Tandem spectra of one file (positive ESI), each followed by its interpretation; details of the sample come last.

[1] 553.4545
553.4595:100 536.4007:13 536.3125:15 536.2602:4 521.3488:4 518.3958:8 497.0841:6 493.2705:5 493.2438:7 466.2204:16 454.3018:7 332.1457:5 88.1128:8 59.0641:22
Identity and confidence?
Low-mass fragments fit 88.1128 C5H14N+. Observed at 104 s.

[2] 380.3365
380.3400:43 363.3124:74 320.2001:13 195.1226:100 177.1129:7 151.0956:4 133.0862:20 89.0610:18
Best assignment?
[M+NH4]+ of C20H42O5; probably 3,6,9,12-Tetraoxatetracosan-1-ol, CCCCCCCCCCCCOCCOCCOCCOCCO or a near isomer. Class: Organooxygen compounds. Estimated probability 0.79. Observed at 105 s.
Structure candidates for C20H42O5 [M+NH4]+, most likely first: 0.79 3,6,9,12-Tetraoxatetracosan-1-ol, CCCCCCCCCCCCOCCOCCOCCOCCO; 0.04 2-[2-[2-[2-(3-methylundecoxy)ethoxy]ethoxy]ethoxy]ethanol, CCCCCCCCC(C)CCOCCOCCOCCOCCO; 0.17 not listed
Peaks: 195.1226 = C8H19O5+; 363.3124 = C20H43O5+ loss of NH3; 380.3400 = C20H46NO5+ (precursor)

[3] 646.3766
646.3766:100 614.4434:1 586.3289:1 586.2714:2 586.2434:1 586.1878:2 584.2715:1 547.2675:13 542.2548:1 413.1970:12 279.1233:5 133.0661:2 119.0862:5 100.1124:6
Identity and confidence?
Low-mass fragments fit 119.0862 C9H11+, 100.1124 C6H14N+. Observed at 105 s.

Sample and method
Species: Homo sapiens
Study design: Plasma untargeted metabolomics and lipidomics of scleroderma patients at low or high risk of pulmonary arterial hypertension (PAH) compared with healthy controls. High-risk patients underwent catheterization and were classed as normal, borderline or PAH. Blood was drawn at rest and at peak exercise.
Method: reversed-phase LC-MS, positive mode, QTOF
Material: plasma
Treatment: rest
Clinical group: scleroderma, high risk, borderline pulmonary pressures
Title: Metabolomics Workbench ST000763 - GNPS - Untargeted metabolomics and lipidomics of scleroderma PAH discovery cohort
